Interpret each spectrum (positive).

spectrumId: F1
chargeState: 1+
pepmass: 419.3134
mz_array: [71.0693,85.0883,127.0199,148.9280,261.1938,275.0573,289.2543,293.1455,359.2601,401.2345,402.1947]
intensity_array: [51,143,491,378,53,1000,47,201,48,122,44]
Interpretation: Ion formula probably C26H43O4+. This scan alone may not settle the call. Some main peaks are unassigned, so the spectrum may be mixed. Elutes at 14.1 min.

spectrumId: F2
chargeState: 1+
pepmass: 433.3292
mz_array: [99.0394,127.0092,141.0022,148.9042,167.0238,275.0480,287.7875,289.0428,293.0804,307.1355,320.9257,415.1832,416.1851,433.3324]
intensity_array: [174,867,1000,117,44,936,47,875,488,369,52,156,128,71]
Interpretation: Ion formula probably C27H45O4+. This scan alone may not settle the call. Some main peaks are unassigned, so the spectrum may be mixed. Elutes at 13.9 min.

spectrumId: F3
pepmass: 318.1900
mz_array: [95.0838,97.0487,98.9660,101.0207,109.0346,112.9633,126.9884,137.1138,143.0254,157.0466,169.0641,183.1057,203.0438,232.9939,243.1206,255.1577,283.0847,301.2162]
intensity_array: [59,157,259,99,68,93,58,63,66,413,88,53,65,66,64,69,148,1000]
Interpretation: Ion formula C15H28NO6+; adduct and structure open. This scan alone may not settle the call. Some main peaks are unassigned, so the spectrum may be mixed. Elutes at 13.5 min.

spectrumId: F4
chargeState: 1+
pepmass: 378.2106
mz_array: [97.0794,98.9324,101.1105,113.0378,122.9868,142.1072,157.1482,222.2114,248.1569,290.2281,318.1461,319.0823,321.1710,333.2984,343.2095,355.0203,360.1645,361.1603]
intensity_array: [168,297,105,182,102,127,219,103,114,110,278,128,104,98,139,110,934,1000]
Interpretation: Ion formula probably C17H32NO8+. This scan alone may not settle the call. Some main peaks are unassigned, so the spectrum may be mixed. Elutes at 13.3 min.

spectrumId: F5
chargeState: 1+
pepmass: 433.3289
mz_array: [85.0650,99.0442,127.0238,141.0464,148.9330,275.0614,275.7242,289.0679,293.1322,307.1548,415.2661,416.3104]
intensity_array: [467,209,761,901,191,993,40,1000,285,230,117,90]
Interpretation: Ion formula probably C27H45O4+. This scan alone may not settle the call. Some main peaks are unassigned, so the spectrum may be mixed. Elutes at 14.5 min.

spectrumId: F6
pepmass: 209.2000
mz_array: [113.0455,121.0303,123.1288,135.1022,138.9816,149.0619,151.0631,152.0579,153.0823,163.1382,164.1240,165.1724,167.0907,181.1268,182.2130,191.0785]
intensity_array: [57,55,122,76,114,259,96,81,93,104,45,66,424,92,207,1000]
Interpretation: Ion formula probably C13H25N2+. This scan alone may not settle the call. Some main peaks are unassigned, so the spectrum may be mixed. Elutes at 13.4 min.

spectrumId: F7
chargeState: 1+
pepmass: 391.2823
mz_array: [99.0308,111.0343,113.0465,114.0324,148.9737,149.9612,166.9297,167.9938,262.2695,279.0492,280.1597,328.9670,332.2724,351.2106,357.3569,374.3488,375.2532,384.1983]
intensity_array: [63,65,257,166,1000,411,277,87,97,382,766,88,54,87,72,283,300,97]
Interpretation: Ion formula probably C24H39O4+. This scan alone may not settle the call. Some main peaks are unassigned, so the spectrum may be mixed. Elutes at 14.3 min.

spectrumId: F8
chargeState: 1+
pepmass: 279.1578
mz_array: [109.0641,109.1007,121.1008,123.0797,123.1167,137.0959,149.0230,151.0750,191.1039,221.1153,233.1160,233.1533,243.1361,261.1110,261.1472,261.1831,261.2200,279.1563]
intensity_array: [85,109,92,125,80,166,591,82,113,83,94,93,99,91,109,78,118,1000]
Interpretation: C16H23O4+; most likely C16H22O4 as [M+H]+. No structure assigned. Confidence 1.00. Elutes at 13.5 min.
Annotated peaks: 279.1563 precursor; 261.1472 C16H21O3+ loss of H2O; 243.1361 C16H19O2+ loss of 2 H2O; 233.1533 C15H21O2+ loss of CH2O2; 233.1160 C14H17O3+ loss of C2H6O; 151.0750 C9H11O2+; 149.0230 C8H5O3+; 137.0959 C9H13O+; 123.1167 C9H15+; 123.0797 C8H11O+; 121.1008 C9H13+; 109.1007 C8H13+; 109.0641 C7H9O+
Structure candidates for C16H22O4 [M+H]+, most likely first: Dibutyl phthalate, CCCCOC(=O)c1ccccc1C(=O)OCCCC (0.22); Octyl hydrogen phthalate, CCCCCCCCOC(=O)c1ccccc1C(=O)O (0.04); something else (0.74)

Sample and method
Mass spectrometer: LTQ Velos ETD
Study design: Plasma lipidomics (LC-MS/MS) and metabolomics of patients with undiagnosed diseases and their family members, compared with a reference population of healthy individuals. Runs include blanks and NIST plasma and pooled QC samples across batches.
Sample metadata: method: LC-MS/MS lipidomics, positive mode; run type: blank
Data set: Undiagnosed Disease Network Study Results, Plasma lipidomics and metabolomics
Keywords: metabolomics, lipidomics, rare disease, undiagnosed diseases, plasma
